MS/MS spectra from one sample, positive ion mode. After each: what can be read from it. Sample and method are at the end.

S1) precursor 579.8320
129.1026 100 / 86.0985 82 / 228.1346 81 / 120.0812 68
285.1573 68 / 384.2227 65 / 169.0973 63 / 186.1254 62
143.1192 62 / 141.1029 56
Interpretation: Fragments with one fitting formula: 86.0985 C5H12N+. Commonly read as 86.0985 (leucine or isoleucine immonium), though other structures fit. Formula: undetermined. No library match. RT 222 s.

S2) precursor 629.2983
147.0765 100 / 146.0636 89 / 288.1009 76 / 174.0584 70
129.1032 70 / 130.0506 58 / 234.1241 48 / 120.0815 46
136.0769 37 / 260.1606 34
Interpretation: Formula: undetermined. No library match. RT 215 s.

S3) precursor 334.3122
95.0879 100 <C7H11+> / 81.0730 56 / 109.1034 50 <C8H13+> / 317.2867 36 <C22H37O+>
123.1186 36 <C9H15+> / 93.0717 29 <C7H9+> / 121.1049 28 / 149.1322 24 <C11H17+>
135.1181 22 <C10H15+> / 107.0875 21 <C8H11+>
Interpretation: Ion formula probably C22H40NO+. RT 504 s.

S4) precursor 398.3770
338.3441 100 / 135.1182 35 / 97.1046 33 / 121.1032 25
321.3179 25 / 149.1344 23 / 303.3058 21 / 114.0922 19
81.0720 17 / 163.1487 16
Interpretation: Fragments with one fitting formula: 149.1344 C11H17+, 135.1182 C10H15+, 121.1032 C9H13+, 81.0720 C6H9+. Formula: undetermined. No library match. RT 555 s.

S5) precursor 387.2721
205.1304 100 <C10H18N2NaO+> / 178.1219 23 / 206.1342 11 / 165.0906 10
223.1430 3 / 120.0818 3
Interpretation: Ion formula probably C20H36N4NaO2+. This scan alone may not settle the call. RT 224 s.

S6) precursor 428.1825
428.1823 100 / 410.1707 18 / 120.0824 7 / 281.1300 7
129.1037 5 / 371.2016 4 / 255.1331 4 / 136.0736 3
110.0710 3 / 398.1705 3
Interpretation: Losses from the precursor: H2O to 410.1707, CH2O to 398.1705. Formula candidates: C22H26N3O6+ (92% of fragment height). Top candidate: [M+H]+ of C22H25N3O6. Under C22H26N3O6+: fragments: 410.1707 C22H24N3O5+, 398.1705 C21H24N3O5+, 281.1300 C17H17N2O2+, 255.1331 C12H19N2O4+, 136.0736 C3H10N3O3+, 129.1037 C6H13N2O+, 120.0824 C8H10N+, 110.0710 C5H8N3+. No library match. RT 212 s.

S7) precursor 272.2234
90.0572 100 <C3H8NO2+> / 95.0882 31 / 109.1030 13 <C8H13+> / 81.0726 11
71.0884 6 / 123.1198 3 / 97.1025 3 / 85.1048 3
135.1192 3 / 91.0580 3
Interpretation: C15H30NO3+; most likely C15H29NO3 as [M+H]+. No structure assigned. Likely class: Carboxylic acids and derivatives. This scan alone may not settle the call. RT 383 s.
Candidates for C15H29NO3 [M+H]+, with the chance of each: 2-(dodecanoylamino)propanoic acid, CCCCCCCCCCCC(=O)NC(C)C(=O)O: 0.11; N-Dodecanoyl-N-methylglycine, CCCCCCCCCCCC(=O)N(C)CC(=O)O: 0.04; none of these: 0.85

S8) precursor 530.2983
143.1184 100 <C7H15N2O+> / 228.1345 83 <C10H18N3O3+> / 86.0983 65 <C5H12N+> / 285.1579 58 <C12H21N4O4+>
171.1130 49 <C8H15N2O2+> / 169.0976 31 <C8H13N2O2+> / 186.1242 30 <C8H16N3O2+> / 120.0815 25 <C8H10N+>
341.2155 22 / 129.1040 21 <C6H13N2O+>
Interpretation: Tentatively CCC(C)C(NC(=O)C1CCCN1C(=O)C(Cc1ccccc1)NC(=O)C1CCCN1C(=O)CN)C(=O)O or a related isomer (C27H39N5O6, [M+H]+). Likely class: Polypeptides. This scan alone may not settle the call. RT 214 s.
Candidates for C27H39N5O6 [M+H]+, with the chance of each: CCC(C)C(NC(=O)C1CCCN1C(=O)C(Cc1ccccc1)NC(=O)C1CCCN1C(=O)CN)C(=O)O: 0.19; CC(C)CC(NC(=O)C1CCCN1C(=O)C(Cc1ccccc1)NC(=O)C1CCCN1C(=O)CN)C(=O)O: 0.08; none of these: 0.73

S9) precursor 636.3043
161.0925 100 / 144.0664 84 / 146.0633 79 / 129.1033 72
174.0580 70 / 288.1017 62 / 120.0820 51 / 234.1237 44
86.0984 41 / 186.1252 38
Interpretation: Fragments with one fitting formula: 120.0820 C8H10N+, 86.0984 C5H12N+. Commonly read as 120.0820 (phenylalanine immonium), 86.0984 (leucine or isoleucine immonium), though other structures fit. Formula: undetermined. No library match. RT 226 s.

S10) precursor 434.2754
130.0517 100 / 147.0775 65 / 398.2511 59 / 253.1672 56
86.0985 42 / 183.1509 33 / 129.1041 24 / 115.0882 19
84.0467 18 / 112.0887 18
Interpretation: Fragments with one fitting formula: 115.0882 C5H11N2O+, 86.0985 C5H12N+, 84.0467 C4H6NO+. Commonly read as 86.0985 (leucine or isoleucine immonium), 84.0467 (glutamate or glutamine fragment), though other structures fit. Formula: undetermined. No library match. RT 195 s.

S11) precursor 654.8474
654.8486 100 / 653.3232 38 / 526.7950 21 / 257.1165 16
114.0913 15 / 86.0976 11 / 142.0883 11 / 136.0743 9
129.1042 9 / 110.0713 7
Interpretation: Fragments with one fitting formula: 86.0976 C5H12N+. Commonly read as 86.0976 (leucine or isoleucine immonium), though other structures fit. Formula: undetermined. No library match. RT 202 s.

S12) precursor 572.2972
387.2904 100 <C25H39O3+> / 388.2963 28 / 173.0226 22 / 184.0757 18
88.0409 16 <C3H6NO2+> / 313.2510 15 <C22H33O+> / 98.9864 13 <H4O4P+> / 105.0719 11 <C8H9+>
400.2808 11 / 145.1043 11
Interpretation: Tentatively the lipid LPS 22:5 (C28H46NO9P, [M+H]+). RT 392 s.

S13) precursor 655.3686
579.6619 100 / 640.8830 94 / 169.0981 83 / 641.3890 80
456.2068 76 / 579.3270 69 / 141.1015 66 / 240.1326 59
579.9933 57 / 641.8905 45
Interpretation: Formula: undetermined. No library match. RT 226 s.

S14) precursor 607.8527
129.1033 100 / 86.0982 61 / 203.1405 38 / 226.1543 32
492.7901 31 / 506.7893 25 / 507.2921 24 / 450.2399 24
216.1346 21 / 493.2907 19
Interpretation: Fragments with one fitting formula: 86.0982 C5H12N+. Commonly read as 86.0982 (leucine or isoleucine immonium), though other structures fit. Formula: undetermined. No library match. RT 205 s.

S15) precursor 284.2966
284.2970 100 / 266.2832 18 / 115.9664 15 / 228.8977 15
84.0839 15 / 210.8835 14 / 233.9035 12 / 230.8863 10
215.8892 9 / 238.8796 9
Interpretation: Ion formula probably C18H38NO+. RT 562 s.

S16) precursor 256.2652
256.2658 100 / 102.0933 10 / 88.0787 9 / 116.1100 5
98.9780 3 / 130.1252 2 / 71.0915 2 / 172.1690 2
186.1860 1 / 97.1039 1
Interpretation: Composition C16H34NO+; not identified further. This scan alone may not settle the call. RT 470 s.

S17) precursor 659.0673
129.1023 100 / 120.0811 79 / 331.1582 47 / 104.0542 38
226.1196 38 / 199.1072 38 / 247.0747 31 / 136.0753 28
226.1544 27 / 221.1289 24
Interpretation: Formula: undetermined. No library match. RT 229 s.

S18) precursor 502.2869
86.0991 100 / 242.1509 88 <C11H20N3O3+> / 261.1456 55 <C11H21N2O5+> / 148.0609 26
199.1824 26 <C11H23N2O+> / 327.2394 18 <C16H31N4O3+> / 243.1531 16 / 214.1553 15 <C10H20N3O2+>
230.1370 13 / 129.1018 10
Interpretation: C22H40N5O8+; most likely C22H39N5O8 as [M+H]+. No structure assigned. Likely class: Polypeptides. RT 182 s.

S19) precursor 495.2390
495.2404 100 <C22H35N6O5S+ precursor> / 120.0824 86 <C8H10N+> / 305.1624 37 / 175.1193 32 <C6H15N4O2+>
129.1042 31 <C6H13N2O+> / 146.0639 17 <C6H12NOS+> / 158.0943 15 <C6H12N3O2+> / 136.0752 14
306.1668 11 / 70.0691 10
Interpretation: C22H35N6O5S+; most likely C22H34N6O5S as [M+H]+. No structure assigned. RT 190 s.
Candidates for C22H34N6O5S [M+H]+, with the chance of each: CSCCC(NC(C)=O)C(=O)NC(Cc1ccccc1)C(=O)NC(CCCNC(=N)N)C(=O)O (in silico): 0.12; none of these: 0.88

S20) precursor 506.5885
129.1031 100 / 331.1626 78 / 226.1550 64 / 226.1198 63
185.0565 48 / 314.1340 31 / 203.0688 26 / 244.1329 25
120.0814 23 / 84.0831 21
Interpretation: Fragments with one fitting formula: 84.0831 C5H10N+. Commonly read as 84.0831 (lysine or pipecolate immonium), though other structures fit. Formula: undetermined. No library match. RT 180 s.

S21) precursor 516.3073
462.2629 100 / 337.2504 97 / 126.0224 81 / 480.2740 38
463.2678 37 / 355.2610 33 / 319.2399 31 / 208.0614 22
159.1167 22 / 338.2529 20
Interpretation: Formula: undetermined. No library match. RT 238 s.

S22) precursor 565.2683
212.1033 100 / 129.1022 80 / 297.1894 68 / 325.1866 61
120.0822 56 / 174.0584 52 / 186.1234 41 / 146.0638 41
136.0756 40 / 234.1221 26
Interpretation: Formula: undetermined. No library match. RT 228 s.

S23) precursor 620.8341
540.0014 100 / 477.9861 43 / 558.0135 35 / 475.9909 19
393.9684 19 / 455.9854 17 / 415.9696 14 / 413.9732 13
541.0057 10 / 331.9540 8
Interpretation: Reads as inorganic or metal-containing ion. RT 235 s.

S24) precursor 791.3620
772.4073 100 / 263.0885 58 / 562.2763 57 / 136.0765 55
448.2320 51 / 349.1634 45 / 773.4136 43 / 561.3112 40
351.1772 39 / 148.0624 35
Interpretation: Formula: undetermined. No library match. RT 187 s.

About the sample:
Organism or sample type: Mus musculus
Acquired on: impact
Study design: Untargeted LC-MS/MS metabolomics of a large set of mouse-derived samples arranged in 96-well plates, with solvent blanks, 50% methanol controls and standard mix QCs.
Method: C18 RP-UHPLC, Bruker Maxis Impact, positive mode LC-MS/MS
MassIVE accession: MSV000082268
